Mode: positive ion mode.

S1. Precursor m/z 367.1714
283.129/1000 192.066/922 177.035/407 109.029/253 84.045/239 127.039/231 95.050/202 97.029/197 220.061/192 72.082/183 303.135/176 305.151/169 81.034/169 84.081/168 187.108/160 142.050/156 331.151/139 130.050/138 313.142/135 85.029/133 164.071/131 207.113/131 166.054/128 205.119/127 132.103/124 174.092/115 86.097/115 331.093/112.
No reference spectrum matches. No confident formula. Losses from the precursor: 2 H2O to 331.151, 3 H2O to 313.142, C6H10O5 to 205.119, C6H12O6 to 187.108. By mass alone: 142.050 C6H8NO3+, 132.103 C6H14NO2+, 130.050 C5H8NO3+, 127.039 C6H7O3+, 109.029 C6H5O2+, 97.029 C5H5O2+, 95.050 C6H7O+, 86.097 C5H12N+, 85.029 C4H5O2+, 84.081 C5H10N+, 84.045 C4H6NO+, 81.034 C5H5O+, 72.082 C4H10N+. RT = 218 s

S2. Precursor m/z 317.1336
271.130/1000[C12H19N2O5+ loss of CH2O2] 142.087/772[C7H12NO2+] 129.103/637[C6H13N2O+] 317.137/624[C13H21N2O7+ (precursor)] 70.066/475[C4H8N+] 84.082/375[C5H10N+] 299.126/308[C13H19N2O6+ loss of H2O] 253.082/237 253.118/212 97.029/180[C5H5O2+] 86.097/161[C5H12N+] 71.069/147 84.045/146[C4H6NO+] 299.169/124 144.103/119[C7H14NO2+] 239.105/110[C11H15N2O4+ loss of C2H6O3] 200.111/104 130.050/104[C5H8NO3+] 202.090/98 300.145/98 199.108/92[C9H15N2O3+] 186.113/86[C9H16NO3+] 197.092/71[C9H13N2O3+] 197.165/70 173.092/65[C7H13N2O3+] 81.034/65[C5H5O+] 251.102/65 228.106/63.
Tentative composition C13H21N2O7+. The call may need more than this one scan. RT = 218 s

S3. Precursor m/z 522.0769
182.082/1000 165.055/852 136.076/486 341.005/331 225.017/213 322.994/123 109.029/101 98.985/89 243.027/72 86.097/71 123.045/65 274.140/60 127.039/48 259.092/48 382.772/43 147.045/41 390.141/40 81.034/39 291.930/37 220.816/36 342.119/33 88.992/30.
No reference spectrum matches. No confident formula. By mass alone: 136.076 C8H10NO+, 123.045 C7H7O2+, 109.029 C6H5O2+, 86.097 C5H12N+. RT = 217 s

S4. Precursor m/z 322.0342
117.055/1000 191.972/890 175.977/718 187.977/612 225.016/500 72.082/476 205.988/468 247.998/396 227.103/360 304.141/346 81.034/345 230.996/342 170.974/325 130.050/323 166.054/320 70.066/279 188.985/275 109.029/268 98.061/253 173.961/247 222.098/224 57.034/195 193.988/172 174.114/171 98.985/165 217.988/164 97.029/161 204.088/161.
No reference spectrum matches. Ranked ion formulas (unconfirmed): C9H12N3O8S+ 0.23. Losses from the precursor: C6H10O4 to 175.977. By mass alone: 130.050 C5H8NO3+, 117.055 C5H9O3+, 109.029 C6H5O2+, 98.061 C5H8NO+, 97.029 C5H5O2+, 81.034 C5H5O+. RT = 216 s

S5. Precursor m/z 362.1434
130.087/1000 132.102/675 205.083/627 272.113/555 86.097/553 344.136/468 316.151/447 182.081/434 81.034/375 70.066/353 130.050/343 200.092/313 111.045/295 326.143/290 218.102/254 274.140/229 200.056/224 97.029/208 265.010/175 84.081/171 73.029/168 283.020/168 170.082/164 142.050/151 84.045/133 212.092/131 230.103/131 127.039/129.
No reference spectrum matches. No confident formula. Losses from the precursor: H2O to 344.136, C5H8O4 to 230.103, C6H10O5 to 200.092, C6H12O6 to 182.081. By mass alone: 170.082 C8H12NO3+, 142.050 C6H8NO3+, 132.102 C6H14NO2+, 130.087 C6H12NO2+, 130.050 C5H8NO3+, 127.039 C6H7O3+, 111.045 C6H7O2+, 97.029 C5H5O2+, 86.097 C5H12N+, 84.081 C5H10N+, 84.045 C4H6NO+, 81.034 C5H5O+, 73.029 C3H5O2+. RT = 216 s

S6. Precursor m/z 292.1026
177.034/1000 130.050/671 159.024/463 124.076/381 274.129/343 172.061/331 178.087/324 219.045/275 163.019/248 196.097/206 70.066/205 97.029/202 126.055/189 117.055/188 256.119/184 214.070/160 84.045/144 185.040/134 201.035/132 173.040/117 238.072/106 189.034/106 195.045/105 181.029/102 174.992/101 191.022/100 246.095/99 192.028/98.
Tentative composition C11H18NO8+. RT = 218 s

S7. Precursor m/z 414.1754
378.156/1000[C19H24NO7+ loss of 2 H2O] 396.169/732 414.179/468[C19H28NO9+ (precursor)] 182.082/451[C9H12NO3+] 165.055/347[C9H9O3+] 121.065/310[C8H9O+] 136.076/198[C8H10NO+] 188.024/153 276.125/149[C15H18NO4+] 350.161/114[C18H24NO6+ loss of CH2O2 + H2O] 216.066/103[C12H10NO3+] 360.145/83[C19H22NO6+ loss of 3 H2O] 132.102/77[C6H14NO2+] 235.109/76 86.097/76[C5H12N+] 156.077/75 110.072/75 188.072/73[C11H10NO2+] 170.014/66 234.077/61[C12H12NO4+] 124.040/59[C6H6NO2+] 206.035/57 136.040/44[C7H6NO2+] 243.111/44 70.066/44[C4H8N+] 85.029/43[C4H5O2+] 332.150/43[C18H22NO5+ loss of CH6O4] 97.029/41[C5H5O2+].
Ion C19H28NO9+, likely [M+H]+ of C19H27NO9; structure open. RT = 216 s

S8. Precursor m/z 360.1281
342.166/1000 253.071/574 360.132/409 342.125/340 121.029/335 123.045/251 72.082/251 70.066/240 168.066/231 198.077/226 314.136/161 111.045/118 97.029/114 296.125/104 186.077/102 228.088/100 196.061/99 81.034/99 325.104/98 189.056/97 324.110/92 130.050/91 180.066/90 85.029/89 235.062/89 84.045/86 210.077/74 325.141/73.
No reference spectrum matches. No confident formula. Losses from the precursor: C6H10O5 to 198.077. By mass alone: 168.066 C8H10NO3+, 130.050 C5H8NO3+, 123.045 C7H7O2+, 111.045 C6H7O2+, 97.029 C5H5O2+, 85.029 C4H5O2+, 84.045 C4H6NO+, 81.034 C5H5O+, 72.082 C4H10N+. RT = 216 s

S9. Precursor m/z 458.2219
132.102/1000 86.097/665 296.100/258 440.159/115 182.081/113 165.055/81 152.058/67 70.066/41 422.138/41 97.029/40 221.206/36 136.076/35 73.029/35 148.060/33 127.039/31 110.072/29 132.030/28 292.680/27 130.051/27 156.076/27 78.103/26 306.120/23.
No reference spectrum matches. No confident formula. By mass alone: 132.102 C6H14NO2+, 86.097 C5H12N+. RT = 218 s

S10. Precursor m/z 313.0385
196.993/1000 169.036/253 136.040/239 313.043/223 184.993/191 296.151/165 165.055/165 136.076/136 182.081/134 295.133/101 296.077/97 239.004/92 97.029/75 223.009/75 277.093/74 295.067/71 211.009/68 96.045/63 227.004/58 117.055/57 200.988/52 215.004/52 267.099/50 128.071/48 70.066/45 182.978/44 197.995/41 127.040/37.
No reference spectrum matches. No confident formula. By mass alone: 117.055 C5H9O3+, 97.029 C5H5O2+, 96.045 C5H6NO+. RT = 218 s

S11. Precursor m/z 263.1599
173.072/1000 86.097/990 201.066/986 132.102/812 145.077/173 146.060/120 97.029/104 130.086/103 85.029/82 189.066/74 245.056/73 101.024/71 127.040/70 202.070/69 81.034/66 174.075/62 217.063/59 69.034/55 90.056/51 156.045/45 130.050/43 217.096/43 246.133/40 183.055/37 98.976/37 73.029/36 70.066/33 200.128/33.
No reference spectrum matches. No confident formula. By mass alone: 145.077 C9H9N2+, 132.102 C6H14NO2+, 130.086 C6H12NO2+, 101.024 C4H5O3+, 90.056 C3H8NO2+, 86.097 C5H12N+, 85.029 C4H5O2+, 69.034 C4H5O+. RT = 217 s

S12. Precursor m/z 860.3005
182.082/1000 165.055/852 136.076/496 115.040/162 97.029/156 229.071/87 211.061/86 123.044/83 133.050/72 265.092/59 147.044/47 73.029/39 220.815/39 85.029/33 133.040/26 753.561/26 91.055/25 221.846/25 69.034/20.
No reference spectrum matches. No confident formula. By mass alone: 136.076 C8H10NO+, 133.050 C5H9O4+, 123.044 C7H7O2+, 115.040 C5H7O3+, 97.029 C5H5O2+. RT = 217 s

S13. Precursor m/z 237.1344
237.136/1000[C11H17N4O2+ (precursor)] 192.066/458 70.066/344[C4H8N+] 109.029/258[C6H5O2+] 108.045/252[C6H6NO+] 219.077/239 191.082/198[C10H11N2O2+ loss of CH6N2] 130.050/175 166.062/171[C7H8N3O2+ loss of C4H9N] 110.072/153[C5H8N3+] 164.071/148[C9H10NO2+ loss of C2H7N3] 209.140/146[C10H17N4O+ loss of CO] 154.050/133 164.119/75[C9H14N3+ loss of C2H3NO2] 97.029/55[C5H5O2+] 84.045/54[C4H6NO+] 81.034/47[C5H5O+] 210.076/45 220.108/42 72.081/42[C4H10N+] 142.050/40 84.082/39[C5H10N+] 126.056/33[C6H8NO2+] 150.059/30 191.025/25 98.976/25 170.082/24 114.055/23[C5H8NO2+].
Tentative composition C11H17N4O2+. RT = 218 s

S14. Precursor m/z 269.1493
269.150/1000[C13H21N2O4+ (precursor)] 183.113/466[C9H15N2O2+ loss of C4H6O2] 87.045/405[C4H7O2+] 165.103/152[C9H13N2O+] 252.087/109 224.092/51[C11H14NO4+ loss of C2H7N] 110.072/46 227.080/32 209.129/30[C11H17N2O2+ loss of C2H4O2] 223.079/25 135.092/22[C8H11N2+] 156.078/21 70.066/20[C4H8N+] 123.092/19[C7H11N2+] 165.055/17 251.105/13 184.117/10 196.992/10 251.149/9 81.034/9 209.092/8 156.027/8 210.077/7 140.035/7 123.045/7 223.155/6 86.097/6 147.045/6.
Tentative composition C13H21N2O4+. RT = 216 s

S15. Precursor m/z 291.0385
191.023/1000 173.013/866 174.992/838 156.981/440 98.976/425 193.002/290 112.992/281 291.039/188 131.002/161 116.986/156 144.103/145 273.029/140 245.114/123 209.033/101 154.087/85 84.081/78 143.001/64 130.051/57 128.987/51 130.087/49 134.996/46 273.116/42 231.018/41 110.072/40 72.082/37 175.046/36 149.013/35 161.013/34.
Reads as metal adduct ion. RT = 217 s

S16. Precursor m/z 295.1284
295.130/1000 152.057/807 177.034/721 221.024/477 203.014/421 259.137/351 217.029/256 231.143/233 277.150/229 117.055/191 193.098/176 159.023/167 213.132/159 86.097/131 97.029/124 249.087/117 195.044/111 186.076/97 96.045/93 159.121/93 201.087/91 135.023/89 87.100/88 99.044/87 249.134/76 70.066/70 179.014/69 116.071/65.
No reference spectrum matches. No confident formula. Losses from the precursor: C2H6O to 249.087. By mass alone: 117.055 C5H9O3+, 116.071 C5H10NO2+, 99.044 C5H7O2+, 97.029 C5H5O2+, 96.045 C5H6NO+, 86.097 C5H12N+, 70.066 C4H8N+. RT = 217 s

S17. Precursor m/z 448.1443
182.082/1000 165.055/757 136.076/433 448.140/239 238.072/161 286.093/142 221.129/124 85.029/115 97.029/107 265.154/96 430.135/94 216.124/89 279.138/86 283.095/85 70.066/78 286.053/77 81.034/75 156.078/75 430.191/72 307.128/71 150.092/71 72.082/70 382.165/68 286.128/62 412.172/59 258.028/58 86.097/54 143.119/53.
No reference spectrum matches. No confident formula. Losses from the precursor: C6H10O5 to 286.093. By mass alone: 156.078 C6H10N3O2+, 150.092 C9H12NO+, 143.119 C7H15N2O+, 136.076 C8H10NO+, 97.029 C5H5O2+, 86.097 C5H12N+, 85.029 C4H5O2+, 81.034 C5H5O+. RT = 218 s

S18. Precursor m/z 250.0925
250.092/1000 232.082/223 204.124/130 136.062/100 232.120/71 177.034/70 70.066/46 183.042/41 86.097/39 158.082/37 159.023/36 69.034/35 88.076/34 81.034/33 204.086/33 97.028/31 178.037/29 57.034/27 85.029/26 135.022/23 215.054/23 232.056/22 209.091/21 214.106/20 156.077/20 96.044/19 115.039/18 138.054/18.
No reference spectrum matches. No confident formula. By mass alone: 158.082 C7H12NO3+, 136.062 C5H6N5+, 97.028 C5H5O2+, 96.044 C5H6NO+, 88.076 C4H10NO+, 85.029 C4H5O2+, 81.034 C5H5O+, 69.034 C4H5O+, 57.034 C3H5O+. RT = 217 s

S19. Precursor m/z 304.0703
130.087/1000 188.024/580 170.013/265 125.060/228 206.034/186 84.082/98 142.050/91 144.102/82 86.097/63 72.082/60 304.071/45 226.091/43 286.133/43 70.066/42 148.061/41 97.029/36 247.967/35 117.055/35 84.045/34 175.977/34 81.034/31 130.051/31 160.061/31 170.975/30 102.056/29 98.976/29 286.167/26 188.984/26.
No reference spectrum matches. No confident formula. By mass alone: 144.102 C7H14NO2+, 142.050 C6H8NO3+, 130.087 C6H12NO2+, 125.060 C7H9O2+, 86.097 C5H12N+, 84.082 C5H10N+, 72.082 C4H10N+. RT = 216 s

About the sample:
Source given for the study: cereal vinegar sediment (food)
Mass spectrometer: Q Exactive HF-X
Study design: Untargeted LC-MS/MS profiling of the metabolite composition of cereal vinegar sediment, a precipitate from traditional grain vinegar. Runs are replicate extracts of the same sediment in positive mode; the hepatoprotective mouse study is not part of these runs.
Material: cereal vinegar sediment
Method: positive mode, HSS T3, Q Exactive HF-X
Extract: 80% methanol
Data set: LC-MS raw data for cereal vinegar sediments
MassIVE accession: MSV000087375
